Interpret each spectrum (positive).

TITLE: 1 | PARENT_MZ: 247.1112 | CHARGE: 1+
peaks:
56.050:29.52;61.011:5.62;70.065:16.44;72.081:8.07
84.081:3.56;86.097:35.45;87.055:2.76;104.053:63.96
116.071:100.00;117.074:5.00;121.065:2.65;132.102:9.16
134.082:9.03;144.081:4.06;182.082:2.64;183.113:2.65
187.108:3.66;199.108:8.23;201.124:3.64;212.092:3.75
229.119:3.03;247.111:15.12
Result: Likely Methionylproline, CSCCC(N)C(=O)N1CCCC1C(=O)O or a close isomer (C10H18N2O3S, [M+H]+). Likely class: Carboxylic acids and derivatives. Estimated probability 0.70. RT 46 s.
Candidates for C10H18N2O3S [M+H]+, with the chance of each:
Methionylproline, CSCCC(N)C(=O)N1CCCC1C(=O)O (0.70)
none of these (0.30)
Fragment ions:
247.111 = C10H19N2O3S+ precursor
199.108 = C9H15N2O3+ loss of CH4S
144.081 = C10H10N+ loss of H9NO3S
134.082 = C5H12NO3+ loss of C5H7NS
132.102 = C6H14NO2+ loss of C4H5NOS
116.071 = C5H10NO2+ loss of C5H9NOS
104.053 = C4H10NS+ loss of C6H9NO3
86.097 = C5H12N+ loss of C5H7NO3S
72.081 = C4H10N+ loss of C6H9NO3S
70.065 = C4H8N+ loss of C6H11NO3S
61.011 = C2H5S+ loss of C8H14N2O3
56.050 = C3H6N+ loss of C7H13NO3S

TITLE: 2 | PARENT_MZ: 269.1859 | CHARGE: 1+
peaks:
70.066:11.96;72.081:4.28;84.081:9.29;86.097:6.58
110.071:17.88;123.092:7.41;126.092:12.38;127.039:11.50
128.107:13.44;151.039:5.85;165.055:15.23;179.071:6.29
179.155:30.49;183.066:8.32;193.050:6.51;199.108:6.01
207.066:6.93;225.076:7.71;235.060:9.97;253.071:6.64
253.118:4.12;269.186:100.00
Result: By mass alone: 128.107 C7H14NO+, 127.039 C6H7O3+, 126.092 C7H12NO+, 123.092 C7H11N2+, 86.097 C5H12N+, 84.081 C5H10N+, 72.081 C4H10N+, 70.066 C4H8N+. Commonly read as 86.097 (leucine or isoleucine immonium), 84.081 (lysine or pipecolate immonium), 70.066 (proline immonium), though other structures fit. RT 34 s.

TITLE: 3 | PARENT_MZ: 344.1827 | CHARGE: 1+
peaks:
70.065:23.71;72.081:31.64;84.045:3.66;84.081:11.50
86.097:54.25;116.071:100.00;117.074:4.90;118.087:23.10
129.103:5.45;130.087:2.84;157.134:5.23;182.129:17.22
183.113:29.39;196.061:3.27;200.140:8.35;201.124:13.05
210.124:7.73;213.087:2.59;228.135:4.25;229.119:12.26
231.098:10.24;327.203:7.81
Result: [M+H]+ of C15H25N3O6; a weak lead is Leu-Asp-Pro, CC(C)CC(N)C(=O)NC(CC(=O)O)C(=O)N1CCCC1C(=O)O or something close to it. Estimated probability 0.51. RT 48 s.
Candidates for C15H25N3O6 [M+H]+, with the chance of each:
Leu-Asp-Pro, CC(C)CC(N)C(=O)NC(CC(=O)O)C(=O)N1CCCC1C(=O)O (0.17)
Ile-Asp-Pro, CCC(C)C(N)C(=O)NC(CC(=O)O)C(=O)N1CCCC1C(=O)O (0.06)
none of these (0.77)
Fragment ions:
231.098 = C9H15N2O5+ loss of C6H11NO
229.119 = C10H17N2O4+ loss of C5H9NO2
228.135 = C10H18N3O3+ loss of C5H8O3
210.124 = C10H16N3O2+ loss of C5H10O4
201.124 = C9H17N2O3+ loss of C6H9NO3
200.140 = C9H18N3O2+ loss of C6H8O4
183.113 = C9H15N2O2+ loss of C6H11NO4
182.129 = C9H16N3O+ loss of C6H10O5
157.134 = C8H17N2O+ loss of C7H9NO5
129.103 = C6H13N2O+
118.087 = C5H12NO2+
116.071 = C5H10NO2+
86.097 = C5H12N+
84.081 = C5H10N+
72.081 = C4H10N+
70.065 = C4H8N+

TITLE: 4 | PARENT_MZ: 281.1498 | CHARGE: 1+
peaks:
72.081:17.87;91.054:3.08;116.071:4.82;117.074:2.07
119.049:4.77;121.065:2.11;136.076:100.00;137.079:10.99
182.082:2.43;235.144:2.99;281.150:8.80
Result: [M+H]+ of C14H20N2O4; a weak lead is Val-Tyr, CC(C)C(N)C(=O)NC(Cc1ccc(O)cc1)C(=O)O or something close to it. Likely class: Carboxylic acids and derivatives. Estimated probability 0.69. RT 36 s.
Candidates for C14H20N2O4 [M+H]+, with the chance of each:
Val-Tyr, CC(C)C(N)C(=O)NC(Cc1ccc(O)cc1)C(=O)O (0.22)
Tyrosyl-Valine, CC(C)C(NC(=O)C(N)Cc1ccc(O)cc1)C(=O)O (0.05)
none of these (0.73)
Fragment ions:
281.150 = C14H21N2O4+ precursor
136.076 = C8H10NO+ loss of C6H11NO3
119.049 = C8H7O+ loss of C6H14N2O3
116.071 = C5H10NO2+ loss of C9H11NO2
72.081 = C4H10N+

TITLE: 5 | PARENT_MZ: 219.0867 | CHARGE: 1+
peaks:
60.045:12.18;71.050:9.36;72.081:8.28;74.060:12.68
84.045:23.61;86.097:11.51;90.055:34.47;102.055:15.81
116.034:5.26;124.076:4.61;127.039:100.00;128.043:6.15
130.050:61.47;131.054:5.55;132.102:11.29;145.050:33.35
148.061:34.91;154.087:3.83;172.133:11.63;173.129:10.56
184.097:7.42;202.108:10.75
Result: By mass alone: 148.061 C5H10NO4+, 145.050 C6H9O4+, 127.039 C6H7O3+, 102.055 C4H8NO2+, 90.055 C3H8NO2+, 84.045 C4H6NO+, 74.060 C3H8NO+, 72.081 C4H10N+, 71.050 C4H7O+, 60.045 C2H6NO+. Commonly read as 84.045 (glutamate or glutamine fragment), though other structures fit. RT 43 s.

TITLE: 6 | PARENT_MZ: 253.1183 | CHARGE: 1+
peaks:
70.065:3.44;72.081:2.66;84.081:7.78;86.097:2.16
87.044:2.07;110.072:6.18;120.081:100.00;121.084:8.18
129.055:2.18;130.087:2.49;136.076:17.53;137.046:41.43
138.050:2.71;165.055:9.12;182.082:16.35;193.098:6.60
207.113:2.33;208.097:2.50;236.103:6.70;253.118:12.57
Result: [M+H]+ of C12H16N2O4; a weak lead is H-Phe-Ser-OH, NC(Cc1ccccc1)C(=O)NC(CO)C(=O)O or something close to it. Likely class: Carboxylic acids and derivatives. Estimated probability 0.52. RT 26 s.
Candidates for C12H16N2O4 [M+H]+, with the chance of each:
H-Phe-Ser-OH, NC(Cc1ccccc1)C(=O)NC(CO)C(=O)O (0.40)
CC(N)C(=O)NC(Cc1ccc(O)cc1)C(=O)O (0.07)
none of these (0.53)
Fragment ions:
253.118 = C12H17N2O4+ precursor
193.098 = C10H13N2O2+ loss of C2H4O2
182.082 = C9H12NO3+ loss of C3H5NO
165.055 = C9H9O3+ loss of C3H8N2O
136.076 = C8H10NO+ loss of C4H7NO3
120.081 = C8H10N+ loss of C4H7NO4
84.081 = C5H10N+ loss of C7H7NO4

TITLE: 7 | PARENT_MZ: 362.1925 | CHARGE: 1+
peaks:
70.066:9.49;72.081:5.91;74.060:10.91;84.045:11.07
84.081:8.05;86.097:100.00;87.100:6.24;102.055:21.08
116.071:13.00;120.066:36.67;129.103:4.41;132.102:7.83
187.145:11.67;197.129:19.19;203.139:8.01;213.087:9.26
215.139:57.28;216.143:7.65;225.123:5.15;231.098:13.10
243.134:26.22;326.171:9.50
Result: [M+H]+ of C15H27N3O7; a weak lead is Leu-Thr-Glu, CC(C)CC(N)C(=O)NC(C(=O)NC(CCC(=O)O)C(=O)O)C(C)O or something close to it. Estimated probability 0.51. RT 32 s.
Candidates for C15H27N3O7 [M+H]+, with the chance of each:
Leu-Glu-Thr, CC(C)CC(N)C(=O)NC(CCC(=O)O)C(=O)NC(C(=O)O)C(C)O (0.09)
Ile-Glu-Thr, CCC(C)C(N)C(=O)NC(CCC(=O)O)C(=O)NC(C(=O)O)C(C)O (0.05)
Leu-Thr-Glu, CC(C)CC(N)C(=O)NC(C(=O)NC(CCC(=O)O)C(=O)O)C(C)O (0.04)
none of these (0.82)
Fragment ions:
326.171 = C15H24N3O5+ loss of 2 H2O
243.134 = C11H19N2O4+ loss of C4H9NO3
231.098 = C9H15N2O5+ loss of C6H13NO2
225.123 = C11H17N2O3+ loss of C4H11NO4
215.139 = C10H19N2O3+ loss of C5H9NO4
213.087 = C9H13N2O4+ loss of C6H15NO3
203.139 = C9H19N2O3+ loss of C6H9NO4
197.129 = C10H17N2O2+ loss of C5H11NO5
187.145 = C9H19N2O2+ loss of C6H9NO5
132.102 = C6H14NO2+
129.103 = C6H13N2O+
120.066 = C4H10NO3+
116.071 = C5H10NO2+
102.055 = C4H8NO2+
86.097 = C5H12N+
84.081 = C5H10N+
84.045 = C4H6NO+
74.060 = C3H8NO+
72.081 = C4H10N+
70.066 = C4H8N+

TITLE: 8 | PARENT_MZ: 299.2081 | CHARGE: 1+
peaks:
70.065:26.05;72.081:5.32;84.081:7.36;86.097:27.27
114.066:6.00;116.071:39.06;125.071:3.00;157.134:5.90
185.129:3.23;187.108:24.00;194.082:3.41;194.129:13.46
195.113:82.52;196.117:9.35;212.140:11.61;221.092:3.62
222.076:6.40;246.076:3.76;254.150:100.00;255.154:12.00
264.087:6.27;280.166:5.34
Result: Tentative composition C14H27N4O3+. Estimated probability 0.70. RT 45 s.
Fragment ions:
254.150 = C12H20N3O3+ loss of C2H7N
212.140 = C10H18N3O2+ loss of C4H9NO
195.113 = C10H15N2O2+ loss of C4H12N2O
194.129 = C10H16N3O+ loss of C4H11NO2
187.108 = C8H15N2O3+ loss of C6H12N2
157.134 = C8H17N2O+ loss of C6H10N2O2
116.071 = C5H10NO2+ loss of C9H17N3O
114.066 = C4H8N3O+ loss of C10H19NO2
86.097 = C5H12N+
84.081 = C5H10N+
72.081 = C4H10N+
70.065 = C4H8N+

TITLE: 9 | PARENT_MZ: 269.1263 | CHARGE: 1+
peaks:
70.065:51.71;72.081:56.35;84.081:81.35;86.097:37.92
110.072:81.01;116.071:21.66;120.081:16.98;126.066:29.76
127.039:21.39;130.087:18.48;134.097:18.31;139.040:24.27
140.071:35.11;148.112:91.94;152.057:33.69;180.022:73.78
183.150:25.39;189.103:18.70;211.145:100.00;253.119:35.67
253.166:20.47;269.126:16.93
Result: Tentative composition C11H22KN2O3+. Another ion of the same compound would help confirm this. Estimated probability 0.64. RT 50 s.
Fragment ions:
269.126 = C11H22KN2O3+ precursor
211.145 = C11H19N2O2+ loss of H3KO
183.150 = C10H19N2O+ loss of CH3KO2
148.112 = C10H14N+ loss of CH8KNO3
140.071 = C7H10NO2+ loss of C4H12KNO
139.040 = C7H7O3+ loss of C4H15KN2
134.097 = C9H12N+ loss of C2H10KNO3
130.087 = C6H12NO2+ loss of C5H10KNO
127.039 = C6H7O3+ loss of C5H15KN2
120.081 = C8H10N+ loss of C3H12KNO3
116.071 = C5H10NO2+ loss of C6H12KNO
86.097 = C5H12N+ loss of C6H10KNO3
84.081 = C5H10N+ loss of C6H12KNO3
72.081 = C4H10N+ loss of C7H12KNO3
70.065 = C4H8N+ loss of C7H14KNO3

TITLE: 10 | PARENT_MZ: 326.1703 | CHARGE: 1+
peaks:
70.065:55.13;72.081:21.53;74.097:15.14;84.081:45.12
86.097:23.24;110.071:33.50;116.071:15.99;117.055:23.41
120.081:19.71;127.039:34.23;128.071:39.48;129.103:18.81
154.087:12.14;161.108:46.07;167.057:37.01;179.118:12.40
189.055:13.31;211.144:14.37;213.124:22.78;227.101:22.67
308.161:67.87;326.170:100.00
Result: Likely formula C13H25N3O5 ([M+Na]+, ion C13H25N3NaO5+). Another ion of the same compound would help confirm this. Estimated probability 0.71. RT 49 s.
Fragment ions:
326.170 = C13H25N3NaO5+ precursor
227.101 = C8H16N2NaO4+ loss of C5H9NO
213.124 = C10H17N2O3+ loss of C3H8NNaO2
211.144 = C11H19N2O2+ loss of C2H6NNaO3
179.118 = C10H15N2O+ loss of C3H10NNaO4
161.108 = C10H13N2+ loss of C3H12NNaO5
154.087 = C8H12NO2+ loss of C5H13N2NaO3
129.103 = C6H13N2O+ loss of C7H12NNaO4
128.071 = C6H10NO2+ loss of C7H15N2NaO3
127.039 = C6H7O3+ loss of C7H18N3NaO2
120.081 = C8H10N+
117.055 = C5H9O3+
116.071 = C5H10NO2+
110.071 = C5H8N3+
86.097 = C5H12N+
84.081 = C5H10N+
74.097 = C4H12N+
72.081 = C4H10N+
70.065 = C4H8N+

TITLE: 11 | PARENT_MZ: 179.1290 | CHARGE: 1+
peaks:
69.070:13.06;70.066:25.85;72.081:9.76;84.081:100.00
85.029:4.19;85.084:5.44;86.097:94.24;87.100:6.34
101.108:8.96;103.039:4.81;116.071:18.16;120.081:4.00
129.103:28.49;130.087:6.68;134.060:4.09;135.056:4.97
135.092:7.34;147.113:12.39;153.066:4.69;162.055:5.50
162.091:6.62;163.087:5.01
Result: Tentative composition C9H15N4+. This spectrum alone may not be enough to confirm it. Estimated probability 0.58. RT 27 s.
Fragment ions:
135.092 = C8H11N2+ loss of CH4N2
120.081 = C8H10N+ loss of CH5N3
101.108 = C5H13N2+ loss of C4H2N2
86.097 = C5H12N+ loss of C4H3N3
84.081 = C5H10N+ loss of C4H5N3
72.081 = C4H10N+ loss of C5H5N3
70.066 = C4H8N+ loss of C5H7N3
69.070 = C5H9+ loss of C4H6N4

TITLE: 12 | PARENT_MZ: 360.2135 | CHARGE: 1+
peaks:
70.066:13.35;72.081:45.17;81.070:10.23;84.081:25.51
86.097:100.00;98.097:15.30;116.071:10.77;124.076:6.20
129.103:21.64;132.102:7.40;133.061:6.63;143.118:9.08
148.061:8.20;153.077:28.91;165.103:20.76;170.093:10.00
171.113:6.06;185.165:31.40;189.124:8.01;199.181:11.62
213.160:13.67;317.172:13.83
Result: Likely formula C16H29N3O6 ([M+H]+, ion C16H30N3O6+). This scan alone may not settle the call. Estimated probability 0.87. RT 44 s.
Candidates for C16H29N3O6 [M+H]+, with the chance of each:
Val-Ile-Glu, CCC(C)C(NC(=O)C(N)C(C)C)C(=O)NC(CCC(=O)O)C(=O)O (0.05)
Leu-Val-Glu, CC(C)CC(N)C(=O)NC(C(=O)NC(CCC(=O)O)C(=O)O)C(C)C (0.04)
Ile-Val-Glu, CCC(C)C(N)C(=O)NC(C(=O)NC(CCC(=O)O)C(=O)O)C(C)C (0.03)
none of these (0.88)
Fragment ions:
317.172 = C14H25N2O6+ loss of C2H5N
213.160 = C11H21N2O2+ loss of C5H9NO4
199.181 = C11H23N2O+ loss of C5H7NO5
189.124 = C8H17N2O3+ loss of C8H13NO3
185.165 = C10H21N2O+ loss of C6H9NO5
171.113 = C8H15N2O2+ loss of C8H15NO4
170.093 = C7H12N3O2+ loss of C9H18O4
165.103 = C9H13N2O+ loss of C7H17NO5
148.061 = C5H10NO4+
143.118 = C7H15N2O+
133.061 = C4H9N2O3+
132.102 = C6H14NO2+
129.103 = C6H13N2O+
124.076 = C7H10NO+
116.071 = C5H10NO2+
98.097 = C6H12N+
86.097 = C5H12N+
84.081 = C5H10N+
81.070 = C6H9+
72.081 = C4H10N+
70.066 = C4H8N+

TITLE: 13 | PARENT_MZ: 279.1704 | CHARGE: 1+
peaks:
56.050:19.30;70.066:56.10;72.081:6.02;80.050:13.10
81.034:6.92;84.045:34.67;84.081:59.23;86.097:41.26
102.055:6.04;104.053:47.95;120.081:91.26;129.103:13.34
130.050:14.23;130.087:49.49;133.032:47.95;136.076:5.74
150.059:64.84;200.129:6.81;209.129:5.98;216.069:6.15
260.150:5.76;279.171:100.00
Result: Tentative composition C15H23N2O3+. Estimated probability 0.56. RT 29 s.
Fragment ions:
279.171 = C15H23N2O3+ precursor
209.129 = C11H17N2O2+ loss of C4H6O
200.129 = C10H18NO3+ loss of C5H5N
136.076 = C8H10NO+ loss of C7H13NO2
130.087 = C6H12NO2+ loss of C9H11NO
130.050 = C5H8NO3+ loss of C10H15N
129.103 = C6H13N2O+ loss of C9H10O2
120.081 = C8H10N+ loss of C7H13NO3
102.055 = C4H8NO2+ loss of C11H15NO
86.097 = C5H12N+ loss of C10H11NO3
84.081 = C5H10N+ loss of C10H13NO3
84.045 = C4H6NO+ loss of C11H17NO2
81.034 = C5H5O+ loss of C10H18N2O2
80.050 = C5H6N+ loss of C10H17NO3
72.081 = C4H10N+
70.066 = C4H8N+
56.050 = C3H6N+

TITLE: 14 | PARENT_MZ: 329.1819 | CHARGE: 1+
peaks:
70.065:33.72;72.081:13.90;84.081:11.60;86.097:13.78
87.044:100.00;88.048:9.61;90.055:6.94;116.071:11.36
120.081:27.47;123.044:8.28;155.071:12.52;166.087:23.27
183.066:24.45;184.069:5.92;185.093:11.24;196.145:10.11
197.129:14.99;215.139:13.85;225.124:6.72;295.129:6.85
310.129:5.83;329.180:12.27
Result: Likely formula C14H24N4O5 ([M+H]+, ion C14H25N4O5+). This scan alone may not settle the call. Estimated probability 0.88. RT 30 s.
Candidates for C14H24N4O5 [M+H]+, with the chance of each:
Asn-Val-Pro, CC(C)C(NC(=O)C(N)CC(N)=O)C(=O)N1CCCC1C(=O)O (0.39)
none of these (0.61)
Fragment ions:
329.180 = C14H25N4O5+ precursor
225.124 = C11H17N2O3+ loss of C3H8N2O2
215.139 = C10H19N2O3+ loss of C4H6N2O2
197.129 = C10H17N2O2+ loss of C4H8N2O3
196.145 = C10H18N3O+ loss of C4H7NO4
185.093 = C8H13N2O3+ loss of C6H12N2O2
183.066 = C9H11O4+ loss of C5H14N4O
166.087 = C9H12NO2+ loss of C5H13N3O3
155.071 = C8H11O3+ loss of C6H14N4O2
123.044 = C7H7O2+
120.081 = C8H10N+
116.071 = C5H10NO2+
90.055 = C3H8NO2+
87.044 = C4H7O2+
86.097 = C5H12N+
84.081 = C5H10N+
72.081 = C4H10N+
70.065 = C4H8N+

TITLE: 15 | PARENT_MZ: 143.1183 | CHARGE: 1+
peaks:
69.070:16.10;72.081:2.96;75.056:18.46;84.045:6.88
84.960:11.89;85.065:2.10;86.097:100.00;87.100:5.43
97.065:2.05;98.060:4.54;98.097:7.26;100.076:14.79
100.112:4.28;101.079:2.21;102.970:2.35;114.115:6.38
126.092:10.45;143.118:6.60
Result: Likely formula C7H14N2O ([M+H]+, ion C7H15N2O+). Likely class: Carboxylic acids and derivatives. Estimated probability 0.87. RT 32 s.
Fragment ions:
143.118 = C7H15N2O+ precursor
126.092 = C7H12NO+ loss of NH3
100.112 = C6H14N+ loss of HNCO
100.076 = C5H10NO+ loss of C2H5N
98.097 = C6H12N+ loss of CH3NO
98.060 = C5H8NO+ loss of C2H7N
86.097 = C5H12N+ loss of C2H3NO
84.045 = C4H6NO+ loss of C3H9N
75.056 = C2H7N2O+ loss of C5H8
69.070 = C5H9+ loss of C2H6N2O

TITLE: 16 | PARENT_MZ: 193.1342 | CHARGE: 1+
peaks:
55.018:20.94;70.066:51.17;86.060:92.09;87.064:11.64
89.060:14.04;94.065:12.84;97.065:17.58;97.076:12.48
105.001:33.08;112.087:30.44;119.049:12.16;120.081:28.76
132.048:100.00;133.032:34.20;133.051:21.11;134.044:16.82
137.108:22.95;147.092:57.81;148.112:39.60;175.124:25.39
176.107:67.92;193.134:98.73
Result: Tentative composition C11H17N2O+. May be an in-source fragment. Estimated probability 0.70. RT 45 s.
Fragment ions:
193.134 = C11H17N2O+ precursor
176.107 = C11H14NO+ loss of NH3
175.124 = C11H15N2+ loss of H2O
148.112 = C10H14N+ loss of CH3NO
147.092 = C9H11N2+ loss of C2H6O
137.108 = C8H13N2+ loss of C3H4O
120.081 = C8H10N+ loss of C3H7NO
119.049 = C8H7O+ loss of C3H10N2
97.076 = C5H9N2+ loss of C6H8O
97.065 = C6H9O+ loss of C5H8N2
94.065 = C6H8N+ loss of C5H9NO
86.060 = C4H8NO+ loss of C7H9N
70.066 = C4H8N+ loss of C7H9NO
55.018 = C3H3O+ loss of C8H14N2

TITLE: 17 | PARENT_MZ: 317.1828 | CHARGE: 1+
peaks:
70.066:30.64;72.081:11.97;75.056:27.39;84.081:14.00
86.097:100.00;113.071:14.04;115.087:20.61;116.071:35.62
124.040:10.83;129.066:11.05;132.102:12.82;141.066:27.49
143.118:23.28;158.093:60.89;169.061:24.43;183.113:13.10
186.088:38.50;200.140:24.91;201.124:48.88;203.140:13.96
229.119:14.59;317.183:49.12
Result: Likely formula C13H24N4O5 ([M+H]+, ion C13H25N4O5+). Estimated probability 0.89. RT 36 s.
Fragment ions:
317.183 = C13H25N4O5+ precursor
229.119 = C10H17N2O4+ loss of C3H8N2O
203.140 = C9H19N2O3+ loss of C4H6N2O2
201.124 = C9H17N2O3+ loss of C4H8N2O2
200.140 = C9H18N3O2+ loss of C4H7NO3
186.088 = C7H12N3O3+ loss of C6H13NO2
183.113 = C9H15N2O2+ loss of C4H10N2O3
169.061 = C7H9N2O3+ loss of C6H16N2O2
158.093 = C6H12N3O2+ loss of C7H13NO3
143.118 = C7H15N2O+ loss of C6H10N2O4
141.066 = C6H9N2O2+ loss of C7H16N2O3
132.102 = C6H14NO2+ loss of C7H11N3O3
129.066 = C5H9N2O2+ loss of C8H16N2O3
124.040 = C6H6NO2+ loss of C7H19N3O3
116.071 = C5H10NO2+
115.087 = C5H11N2O+
113.071 = C5H9N2O+
86.097 = C5H12N+
84.081 = C5H10N+
75.056 = C2H7N2O+
72.081 = C4H10N+
70.066 = C4H8N+

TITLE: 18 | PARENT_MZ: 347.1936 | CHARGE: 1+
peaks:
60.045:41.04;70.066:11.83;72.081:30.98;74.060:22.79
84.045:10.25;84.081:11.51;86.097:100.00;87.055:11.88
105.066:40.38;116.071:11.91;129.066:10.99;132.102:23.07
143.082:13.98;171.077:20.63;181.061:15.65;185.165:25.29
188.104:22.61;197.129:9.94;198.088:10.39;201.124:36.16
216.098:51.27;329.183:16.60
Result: [M+H]+ of C14H26N4O6; a weak lead is Ser-Gln-Ile, CCC(C)C(NC(=O)C(CCC(N)=O)NC(=O)C(N)CO)C(=O)O or something close to it. Likely class: Carboxylic acids and derivatives. Estimated probability 0.51. RT 38 s.
Candidates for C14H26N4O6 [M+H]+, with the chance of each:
Ser-Gln-Ile, CCC(C)C(NC(=O)C(CCC(N)=O)NC(=O)C(N)CO)C(=O)O (0.12)
Gln-Ser-Ile, CCC(C)C(NC(=O)C(CO)NC(=O)C(N)CCC(N)=O)C(=O)O (0.05)
Ser-Gln-Leu, CC(C)CC(NC(=O)C(CCC(N)=O)NC(=O)C(N)CO)C(=O)O (0.04)
Gln-Ser-Leu, CC(C)CC(NC(=O)C(CO)NC(=O)C(N)CCC(N)=O)C(=O)O (0.03)
none of these (0.76)
Fragment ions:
329.183 = C14H25N4O5+ loss of H2O
216.098 = C8H14N3O4+ loss of C6H13NO2
201.124 = C9H17N2O3+ loss of C5H10N2O3
198.088 = C8H12N3O3+ loss of C6H15NO3
197.129 = C10H17N2O2+ loss of C4H10N2O4
188.104 = C7H14N3O3+ loss of C7H13NO3
185.165 = C10H21N2O+ loss of C4H6N2O5
181.061 = C8H9N2O3+ loss of C6H18N2O3
171.077 = C7H11N2O3+ loss of C7H16N2O3
143.082 = C6H11N2O2+
132.102 = C6H14NO2+
129.066 = C5H9N2O2+
116.071 = C5H10NO2+
105.066 = C3H9N2O2+
87.055 = C3H7N2O+
86.097 = C5H12N+
84.081 = C5H10N+
84.045 = C4H6NO+
74.060 = C3H8NO+
72.081 = C4H10N+
70.066 = C4H8N+
60.045 = C2H6NO+

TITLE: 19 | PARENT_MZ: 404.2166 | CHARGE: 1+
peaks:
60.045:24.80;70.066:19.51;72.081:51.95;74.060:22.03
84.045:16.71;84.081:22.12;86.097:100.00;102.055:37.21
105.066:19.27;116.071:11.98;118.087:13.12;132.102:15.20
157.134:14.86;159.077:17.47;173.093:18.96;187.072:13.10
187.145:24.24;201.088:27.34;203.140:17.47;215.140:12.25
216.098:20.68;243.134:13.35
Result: By mass alone: 173.093 C7H13N2O3+, 159.077 C6H11N2O3+, 157.134 C8H17N2O+, 132.102 C6H14NO2+, 118.087 C5H12NO2+, 116.071 C5H10NO2+, 105.066 C3H9N2O2+, 102.055 C4H8NO2+, 86.097 C5H12N+, 84.081 C5H10N+, 84.045 C4H6NO+, 74.060 C3H8NO+, 72.081 C4H10N+, 70.066 C4H8N+, 60.045 C2H6NO+. Commonly read as 86.097 (leucine or isoleucine immonium), 84.081 (lysine or pipecolate immonium), 84.045 (glutamate or glutamine fragment), though other structures fit. RT 50 s.

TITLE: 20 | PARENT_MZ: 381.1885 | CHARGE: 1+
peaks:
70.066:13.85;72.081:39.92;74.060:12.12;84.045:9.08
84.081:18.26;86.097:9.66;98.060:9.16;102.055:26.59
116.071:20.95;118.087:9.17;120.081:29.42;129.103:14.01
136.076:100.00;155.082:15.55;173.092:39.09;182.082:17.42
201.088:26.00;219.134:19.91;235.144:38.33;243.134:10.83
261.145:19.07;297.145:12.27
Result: Likely formula C15H28N2O9 ([M+H]+, ion C15H29N2O9+). This scan alone may not settle the call. Estimated probability 0.76. RT 36 s.
Fragment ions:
297.145 = C14H21N2O5+ loss of CH8O4
261.145 = C11H21N2O5+ loss of C4H8O4
243.134 = C11H19N2O4+ loss of C4H10O5
235.144 = C13H19N2O2+ loss of C2H10O7
219.134 = C9H19N2O4+ loss of C6H10O5
201.088 = C8H13N2O4+ loss of C7H16O5
182.082 = C9H12NO3+ loss of C6H17NO6
173.092 = C7H13N2O3+
155.082 = C7H11N2O2+
136.076 = C8H10NO+
129.103 = C6H13N2O+
120.081 = C8H10N+
118.087 = C5H12NO2+
116.071 = C5H10NO2+
102.055 = C4H8NO2+
98.060 = C5H8NO+
86.097 = C5H12N+
84.081 = C5H10N+
84.045 = C4H6NO+
74.060 = C3H8NO+
72.081 = C4H10N+
70.066 = C4H8N+

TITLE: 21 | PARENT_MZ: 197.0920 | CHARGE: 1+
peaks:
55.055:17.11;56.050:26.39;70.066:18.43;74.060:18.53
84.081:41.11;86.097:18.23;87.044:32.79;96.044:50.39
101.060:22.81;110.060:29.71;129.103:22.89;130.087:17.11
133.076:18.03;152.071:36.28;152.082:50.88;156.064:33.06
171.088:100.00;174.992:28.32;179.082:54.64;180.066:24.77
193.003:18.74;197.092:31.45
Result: Ion formula C9H13N2O3+; adduct and structure open. This scan alone may not settle the call. Estimated probability 0.91. RT 21 s.
Fragment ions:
197.092 = C9H13N2O3+ precursor
180.066 = C9H10NO3+ loss of NH3
179.082 = C9H11N2O2+ loss of H2O
152.071 = C8H10NO2+ loss of CH3NO
133.076 = C8H9N2+ loss of CH2O2 + H2O
130.087 = C6H12NO2+ loss of C3HNO
110.060 = C6H8NO+ loss of C3H5NO2
101.060 = C5H9O2+ loss of C4H4N2O
96.044 = C5H6NO+ loss of C4H7NO2
87.044 = C4H7O2+ loss of C5H6N2O
84.081 = C5H10N+ loss of C4H3NO3
74.060 = C3H8NO+ loss of C6H5NO2
70.066 = C4H8N+ loss of C5H5NO3
56.050 = C3H6N+ loss of C6H7NO3
55.055 = C4H7+ loss of C5H6N2O3

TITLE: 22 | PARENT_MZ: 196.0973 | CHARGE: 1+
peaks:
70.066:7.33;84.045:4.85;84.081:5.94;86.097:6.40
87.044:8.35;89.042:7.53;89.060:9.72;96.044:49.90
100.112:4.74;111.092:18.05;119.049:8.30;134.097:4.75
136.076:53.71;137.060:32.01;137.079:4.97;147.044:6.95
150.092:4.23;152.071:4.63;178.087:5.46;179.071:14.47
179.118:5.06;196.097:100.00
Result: Ion formula C10H14NO3+; adduct and structure open. This scan alone may not settle the call. Estimated probability 0.97. RT 35 s.
Fragment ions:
196.097 = C10H14NO3+ precursor
179.071 = C10H11O3+ loss of NH3
178.087 = C10H12NO2+ loss of H2O
152.071 = C8H10NO2+ loss of C2H4O
150.092 = C9H12NO+ loss of CH2O2
147.044 = C9H7O2+ loss of CH7NO
137.060 = C8H9O2+ loss of C2H5NO
136.076 = C8H10NO+ loss of C2H4O2
134.097 = C9H12N+ loss of CH2O3
119.049 = C8H7O+ loss of C2H7NO2
96.044 = C5H6NO+ loss of C5H8O2
89.060 = C4H9O2+ loss of C6H5NO
87.044 = C4H7O2+ loss of C6H7NO
84.081 = C5H10N+ loss of C5H4O3
84.045 = C4H6NO+ loss of C6H8O2
70.066 = C4H8N+ loss of C6H6O3

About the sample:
Organism or sample type: Homo sapiens
Mass spectrometer: Q Exactive
Preparation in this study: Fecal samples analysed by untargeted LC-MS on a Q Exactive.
Material: feces
Clinical group: inflammatory bowel disease
Data set: IBD Stool Samples Metabolomics
